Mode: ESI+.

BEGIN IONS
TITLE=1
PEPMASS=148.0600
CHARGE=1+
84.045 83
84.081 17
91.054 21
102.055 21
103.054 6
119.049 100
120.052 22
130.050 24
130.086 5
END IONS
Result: Neutral losses: H2O to 130.050, CH2O2 to 102.055, CH2O2 + H2O to 84.045. Ion formula C5H10NO4+; adduct and structure open. This scan alone may not settle the call. RT 21 s.

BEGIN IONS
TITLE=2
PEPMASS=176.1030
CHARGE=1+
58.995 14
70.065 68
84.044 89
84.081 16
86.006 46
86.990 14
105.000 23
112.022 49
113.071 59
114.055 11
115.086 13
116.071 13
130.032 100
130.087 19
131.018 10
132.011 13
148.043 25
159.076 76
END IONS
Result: Neutral losses: NH3 to 159.076. Tentatively Citrulline, NC(=O)NCCCC(N)C(=O)O (C6H13N3O3, [M+H]+). Class: Carboxylic acids and derivatives. RT 21 s.
Chance of each structure for C6H13N3O3 [M+H]+: Citrulline, NC(=O)NCCCC(N)C(=O)O 0.63; something else 0.37

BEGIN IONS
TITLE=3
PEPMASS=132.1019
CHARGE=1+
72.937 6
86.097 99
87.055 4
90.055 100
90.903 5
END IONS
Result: Neutral losses: C3H6 to 90.055, CH2O2 to 86.097. [M+H]+ of C6H13NO2; a weak lead is Leucine, CC(C)CC(N)C(=O)O or something close to it. Class: Carboxylic acids and derivatives. RT 22 s.
Chance of each structure for C6H13NO2 [M+H]+: Leucine, CC(C)CC(N)C(=O)O 0.55; Isoleucine, CCC(C)C(N)C(=O)O 0.06; something else 0.39

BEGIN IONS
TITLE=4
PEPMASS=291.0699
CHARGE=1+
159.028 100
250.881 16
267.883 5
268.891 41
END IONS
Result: Neutral losses: C5H8O4 to 159.028. Tentatively Inosine, O=c1nc[nH]c2c1ncn2C1OC(CO)C(O)C1O (C10H12N4O5, [M+Na]+). Class: Purine nucleosides. RT 23 s.
Chance of each structure for C10H12N4O5 [M+Na]+: Inosine, O=c1nc[nH]c2c1ncn2C1OC(CO)C(O)C1O 0.57; O=C1N=CN=C2C1C=NN2C1OC(CO)C(O)C1O 0.04; something else 0.39

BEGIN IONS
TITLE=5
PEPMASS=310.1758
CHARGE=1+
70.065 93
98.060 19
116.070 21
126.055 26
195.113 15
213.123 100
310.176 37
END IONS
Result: Assigned ions: 213.123 C10H17N2O3+, 126.055 C6H8NO2+, 70.065 C4H8N+. [M+H]+ of C15H23N3O4; probably Pro-Pro-Pro, O=C(O)C1CCCN1C(=O)C1CCCN1C(=O)C1CCCN1 or a near isomer. Class: Polypeptides. RT 24 s.
Chance of each structure for C15H23N3O4 [M+H]+: Pro-Pro-Pro, O=C(O)C1CCCN1C(=O)C1CCCN1C(=O)C1CCCN1 0.79; something else 0.21

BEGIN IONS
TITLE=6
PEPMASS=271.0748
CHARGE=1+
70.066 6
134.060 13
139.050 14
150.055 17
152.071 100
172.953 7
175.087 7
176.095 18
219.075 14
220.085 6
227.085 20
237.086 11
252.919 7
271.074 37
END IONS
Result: Neutral losses: H2S to 237.086, CO2 to 227.085. Tentatively Cc1ncc(CO)c(C2NC(C(=O)O)CS2)c1O (C11H14N2O4S, [M+H]+). RT 24 s.
Chance of each structure for C11H14N2O4S [M+H]+: Cc1ncc(CO)c(C2NC(C(=O)O)CS2)c1O 0.54; Cc1ncc(CO)c(C=NC(CS)C(=O)O)c1O (in silico) 0.07; something else 0.39

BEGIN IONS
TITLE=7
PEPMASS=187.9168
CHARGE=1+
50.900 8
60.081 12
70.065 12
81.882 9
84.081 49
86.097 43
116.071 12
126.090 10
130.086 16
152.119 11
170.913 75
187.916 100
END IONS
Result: Unassigned. RT 26 s.

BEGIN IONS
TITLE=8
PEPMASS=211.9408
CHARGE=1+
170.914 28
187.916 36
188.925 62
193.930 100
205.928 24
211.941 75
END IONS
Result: Reads as inorganic or metal-containing ion. RT 27 s.

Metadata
Sample origin: Mus musculus
Instrument: Q Exactive
Sample metadata: extract: methanol-water (1:1); method: C18 reverse phase, positive ESI, Q Exactive; sex: female; material: uterine cervix
Study: ABX 3D Mouse Plates 17-21
Tags: Antibiotics, mouse models
Repository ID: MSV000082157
